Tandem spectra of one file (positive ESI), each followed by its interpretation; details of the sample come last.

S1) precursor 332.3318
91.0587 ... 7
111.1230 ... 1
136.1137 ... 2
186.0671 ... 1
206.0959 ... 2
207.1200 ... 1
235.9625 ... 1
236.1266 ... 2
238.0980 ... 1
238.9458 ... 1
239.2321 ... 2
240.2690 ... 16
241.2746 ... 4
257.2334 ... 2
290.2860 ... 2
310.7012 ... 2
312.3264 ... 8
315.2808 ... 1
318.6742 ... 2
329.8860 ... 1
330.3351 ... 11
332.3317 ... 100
Tentatively Benzyl-dimethyl-tetradecylammonium, CCCCCCCCCCCCCC[N+](C)(C)Cc1ccccc1 or a related isomer (C23H42N, [M]+). tR 8.4 min.

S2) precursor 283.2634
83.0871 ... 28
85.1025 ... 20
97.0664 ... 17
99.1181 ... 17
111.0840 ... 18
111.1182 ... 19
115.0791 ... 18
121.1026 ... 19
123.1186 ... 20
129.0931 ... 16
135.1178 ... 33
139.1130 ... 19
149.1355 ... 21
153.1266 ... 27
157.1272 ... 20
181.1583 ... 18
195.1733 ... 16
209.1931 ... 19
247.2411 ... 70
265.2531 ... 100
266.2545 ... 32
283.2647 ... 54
Ion formula C18H35O2+; adduct and structure open. This scan alone may not settle the call. tR 8.6 min.

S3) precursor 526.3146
86.1004 ... 4
88.0401 ... 12 "C3H6NO2+"
98.9847 ... 5 "H4O4P+"
106.0521 ... 19
155.0133 ... 6
173.0226 ... 5 "C3H10O6P+"
184.0724 ... 26
260.0522 ... 6
333.2801 ... 5 "C22H37O2+"
341.2623 ... 5
341.3060 ... 100 "C21H41O3+"
342.3078 ... 19
354.2994 ... 11
355.3059 ... 6
421.2682 ... 19
508.3036 ... 10 "C24H47NO8P+ loss of H2O"
524.3128 ... 5
524.3768 ... 14
526.3162 ... 43 "precursor"
Probably LPS 18:0, C24H48NO9P, as [M+H]+. (p = 0.75). tR 8.4 min.

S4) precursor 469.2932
90.9807 ... 15
98.9840 ... 15 "H4O4P+"
123.1160 ... 14
137.1356 ... 10
149.0963 ... 19 "C10H13O+"
153.0504 ... 10
155.0117 ... 100 "C3H8O5P+"
173.0218 ... 52 "C3H10O6P+"
179.1488 ... 12
229.0490 ... 58 "C6H14O7P+"
303.1631 ... 11
305.6714 ... 15
355.2933 ... 11
359.3042 ... 15
372.8051 ... 15
423.7542 ... 18
428.2120 ... 19
431.3545 ... 15
440.2957 ... 11
447.1824 ... 11
449.3744 ... 15
469.2955 ... 76 "precursor"
A weak lead: LPG O-16:1, C22H45O8P, [M+H]+. (p = 0.58). tR 8.3 min.

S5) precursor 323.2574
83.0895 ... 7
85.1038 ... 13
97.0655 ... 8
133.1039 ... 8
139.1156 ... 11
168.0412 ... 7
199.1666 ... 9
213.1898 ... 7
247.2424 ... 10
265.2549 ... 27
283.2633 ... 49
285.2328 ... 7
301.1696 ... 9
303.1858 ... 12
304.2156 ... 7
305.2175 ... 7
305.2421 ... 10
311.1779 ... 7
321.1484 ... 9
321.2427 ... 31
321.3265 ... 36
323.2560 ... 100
Fragments with one fitting formula: 97.0655 C6H9O+. tR 8.6 min.

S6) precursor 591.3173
81.0732 ... 7
120.0823 ... 8
124.0062 ... 12
124.0777 ... 8
169.0835 ... 8 "C4H13N2O5+"
180.1029 ... 62 "C10H14NO2+"
277.2132 ... 7 "C13H29N2O4+"
286.1285 ... 8
299.1401 ... 65 "C17H19N2O3+"
300.1396 ... 19 "C21H18NO+"
301.1540 ... 100 "C14H23NO6+•"
302.1548 ... 20
303.1692 ... 59
304.1730 ... 19
466.2262 ... 11 "C27H32NO6+"
467.2355 ... 16 "C30H31N2O3+"
572.3920 ... 7
589.2941 ... 11
589.3730 ... 20
589.4464 ... 13
589.6229 ... 8
591.3159 ... 44 "precursor"
Tentative composition C33H43N4O6+. (p = 0.59). tR 8.3 min.

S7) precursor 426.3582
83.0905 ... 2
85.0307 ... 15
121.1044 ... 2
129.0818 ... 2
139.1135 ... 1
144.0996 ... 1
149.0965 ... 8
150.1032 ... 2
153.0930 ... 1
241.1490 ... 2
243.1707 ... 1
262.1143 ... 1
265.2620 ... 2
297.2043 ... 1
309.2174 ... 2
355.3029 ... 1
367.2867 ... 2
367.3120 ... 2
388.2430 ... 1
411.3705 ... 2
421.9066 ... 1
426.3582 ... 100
Tentative composition C25H48NO4+. tR 8.3 min.

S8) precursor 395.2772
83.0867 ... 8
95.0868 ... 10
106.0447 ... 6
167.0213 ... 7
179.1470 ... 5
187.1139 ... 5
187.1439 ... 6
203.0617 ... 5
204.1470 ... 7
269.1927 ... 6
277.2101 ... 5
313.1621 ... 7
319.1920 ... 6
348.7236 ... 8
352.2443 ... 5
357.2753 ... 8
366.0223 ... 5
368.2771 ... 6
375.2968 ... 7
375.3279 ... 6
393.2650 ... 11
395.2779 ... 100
Fragments with one fitting formula: 95.0868 C7H11+, 83.0867 C6H11+. tR 8.3 min.

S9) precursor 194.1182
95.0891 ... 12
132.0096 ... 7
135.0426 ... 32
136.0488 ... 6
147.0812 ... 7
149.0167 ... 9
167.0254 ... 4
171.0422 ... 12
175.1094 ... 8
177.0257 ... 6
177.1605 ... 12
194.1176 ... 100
Tentative composition C11H16NO2+. tR 8.6 min.

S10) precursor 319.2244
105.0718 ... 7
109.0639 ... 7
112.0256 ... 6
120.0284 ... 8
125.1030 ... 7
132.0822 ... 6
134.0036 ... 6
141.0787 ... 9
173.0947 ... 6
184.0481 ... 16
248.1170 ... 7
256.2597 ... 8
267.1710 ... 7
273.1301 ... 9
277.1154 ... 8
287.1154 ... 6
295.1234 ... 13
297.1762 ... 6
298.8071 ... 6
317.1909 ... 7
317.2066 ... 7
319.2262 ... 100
Ion formula C18H32NaO3+; adduct and structure open. Another ion of the same compound would help confirm this. tR 8.4 min.

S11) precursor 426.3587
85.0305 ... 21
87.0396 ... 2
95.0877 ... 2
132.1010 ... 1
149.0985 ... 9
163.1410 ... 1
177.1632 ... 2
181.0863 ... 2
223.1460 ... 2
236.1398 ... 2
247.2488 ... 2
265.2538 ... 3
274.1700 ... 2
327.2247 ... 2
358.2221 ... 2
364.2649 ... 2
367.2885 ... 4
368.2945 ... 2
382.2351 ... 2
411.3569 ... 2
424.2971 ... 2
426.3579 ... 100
Ion formula C25H48NO4+; adduct and structure open. tR 8.3 min.

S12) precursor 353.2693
81.0719 ... 16
93.0715 ... 15
109.1038 ... 8
119.0850 ... 7
123.1215 ... 9
131.0866 ... 11 "C10H11+"
133.1039 ... 8
135.1189 ... 22
149.1317 ... 11
150.1391 ... 8
161.1266 ... 9
163.1505 ... 6
173.1313 ... 8
187.1516 ... 7
205.1596 ... 7 "C14H21O+"
243.2133 ... 9 "C18H27+"
261.2212 ... 100 "C18H29O+ loss of C3H8O3"
262.2278 ... 11
279.1929 ... 9
280.2471 ... 6
335.2625 ... 8
353.2650 ... 44
A weak lead: MG 18:3, C21H36O4, [M+H]+. (p = 0.58). tR 8.6 min.

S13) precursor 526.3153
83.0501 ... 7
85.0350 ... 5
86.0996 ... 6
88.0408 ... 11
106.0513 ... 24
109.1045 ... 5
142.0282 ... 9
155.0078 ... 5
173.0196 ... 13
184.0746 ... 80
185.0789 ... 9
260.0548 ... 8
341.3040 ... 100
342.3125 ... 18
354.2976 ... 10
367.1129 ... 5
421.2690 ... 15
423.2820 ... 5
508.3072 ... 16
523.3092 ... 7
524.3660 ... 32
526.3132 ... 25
Ion formula C24H49NO9P+; adduct and structure open. This scan alone may not settle the call. tR 8.4 min.

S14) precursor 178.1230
119.0503 ... 35 "C8H7O+ loss of C3H9N"
119.0843 ... 4
126.0741 ... 5
136.9318 ... 8
155.9715 ... 8
178.1223 ... 100 "precursor"
Tentative composition C11H16NO+. (p = 0.89). tR 8.4 min.

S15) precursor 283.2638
83.0899 ... 10
85.1029 ... 9
97.0663 ... 9
97.1029 ... 10
115.0764 ... 13 "C6H11O2+"
121.1030 ... 8
123.1175 ... 9 "C9H15+"
125.0945 ... 12
139.1136 ... 17
143.1047 ... 9
149.1304 ... 12
153.1286 ... 16 "C10H17O+"
157.1225 ... 10 "C9H17O2+"
163.1505 ... 12
167.1436 ... 13 "C11H19O+"
177.1634 ... 10
181.1566 ... 11
195.1734 ... 11
209.1884 ... 10
247.2398 ... 33
265.2537 ... 100 "C18H33O+ loss of H2O"
283.2632 ... 39 "precursor"
Ion C18H35O2+, likely [M+H]+ of C18H34O2; structure open. This scan alone may not settle the call. (p = 0.73). tR 8.6 min.

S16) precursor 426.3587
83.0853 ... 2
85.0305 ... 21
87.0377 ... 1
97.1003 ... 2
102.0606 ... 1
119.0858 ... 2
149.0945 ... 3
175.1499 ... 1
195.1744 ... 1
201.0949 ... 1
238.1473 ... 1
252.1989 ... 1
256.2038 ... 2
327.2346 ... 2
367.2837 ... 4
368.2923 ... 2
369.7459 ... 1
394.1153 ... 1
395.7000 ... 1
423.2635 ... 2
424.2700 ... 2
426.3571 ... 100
Ion formula C25H48NO4+; adduct and structure open. tR 8.3 min.

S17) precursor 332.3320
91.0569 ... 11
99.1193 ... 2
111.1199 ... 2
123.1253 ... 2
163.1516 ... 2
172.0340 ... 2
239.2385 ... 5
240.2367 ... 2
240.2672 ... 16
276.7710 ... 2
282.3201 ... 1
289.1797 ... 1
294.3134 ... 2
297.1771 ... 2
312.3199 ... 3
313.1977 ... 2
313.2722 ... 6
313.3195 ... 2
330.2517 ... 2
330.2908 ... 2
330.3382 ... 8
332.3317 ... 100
Tentative composition C23H42N+. tR 8.4 min.

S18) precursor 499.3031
81.0727 ... 4
155.0098 ... 14
247.0539 ... 9
327.2899 ... 100 "C20H39O3+"
328.2943 ... 19
329.2962 ... 4
463.2766 ... 8
481.2924 ... 5 "C23H46O8P+ loss of H2O"
496.3039 ... 4
496.3441 ... 6
497.3206 ... 5
499.3082 ... 6 "precursor"
Probably LPG 17:0, C23H47O9P, as [M+H]+. (p = 0.75). tR 8.5 min.

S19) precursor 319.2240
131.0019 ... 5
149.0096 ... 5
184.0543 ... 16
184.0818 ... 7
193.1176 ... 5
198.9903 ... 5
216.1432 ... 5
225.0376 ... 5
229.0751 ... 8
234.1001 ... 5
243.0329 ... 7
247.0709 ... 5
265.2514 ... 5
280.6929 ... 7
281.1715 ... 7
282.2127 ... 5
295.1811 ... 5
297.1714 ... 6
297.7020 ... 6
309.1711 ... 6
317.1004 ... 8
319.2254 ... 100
Ion formula C18H32NaO3+; adduct and structure open. Another ion of the same compound would help confirm this. tR 8.4 min.

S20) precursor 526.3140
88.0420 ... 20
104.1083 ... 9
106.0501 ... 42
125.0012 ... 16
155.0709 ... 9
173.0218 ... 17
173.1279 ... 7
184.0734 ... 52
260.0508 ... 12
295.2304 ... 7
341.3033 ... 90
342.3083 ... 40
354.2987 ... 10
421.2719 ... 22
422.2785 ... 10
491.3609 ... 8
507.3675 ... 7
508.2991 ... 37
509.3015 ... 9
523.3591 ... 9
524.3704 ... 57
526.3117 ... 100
Fragments with one fitting formula: 106.0501 C3H8NO3+, 104.1083 C5H14NO+. tR 8.5 min.

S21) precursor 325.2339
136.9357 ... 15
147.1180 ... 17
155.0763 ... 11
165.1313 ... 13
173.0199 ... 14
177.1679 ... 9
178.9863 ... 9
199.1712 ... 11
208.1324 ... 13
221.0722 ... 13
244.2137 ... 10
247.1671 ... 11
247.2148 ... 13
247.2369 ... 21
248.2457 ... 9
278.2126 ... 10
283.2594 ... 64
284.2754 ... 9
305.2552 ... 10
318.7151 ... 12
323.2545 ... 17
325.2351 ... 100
Tentative composition C17H34NaO4+. Another ion of the same compound would help confirm this. Some main peaks are unassigned, so the spectrum may be mixed. tR 8.6 min.

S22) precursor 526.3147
88.0409 ... 20
98.9861 ... 9
106.0515 ... 20
142.0262 ... 4 "C2H9NO4P+"
155.0121 ... 11 "C3H8O5P+"
173.0237 ... 6
184.0742 ... 23 "C5H15NO4P+"
242.0454 ... 6
260.0522 ... 5
341.3052 ... 100 "C21H41O3+"
342.3058 ... 15
354.2980 ... 6
421.2722 ... 11 "C21H42O6P+"
508.2984 ... 24
524.3647 ... 14
526.3133 ... 35 "precursor"
Probably LPS 18:0, C24H48NO9P, as [M+H]+. (p = 0.74). tR 8.4 min.

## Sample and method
Sample origin: Mus musculus
Mass spectrometer: maXis
Genotype: Cd8a knockout
Treatment: high-fat diet
Antibiotics: none
Health: Colon, NASH, obese, CD8KO
Material: feces
Extract: ethanol-water (9:1)
Time: 11 months
Strain: C57Bl/6
Method: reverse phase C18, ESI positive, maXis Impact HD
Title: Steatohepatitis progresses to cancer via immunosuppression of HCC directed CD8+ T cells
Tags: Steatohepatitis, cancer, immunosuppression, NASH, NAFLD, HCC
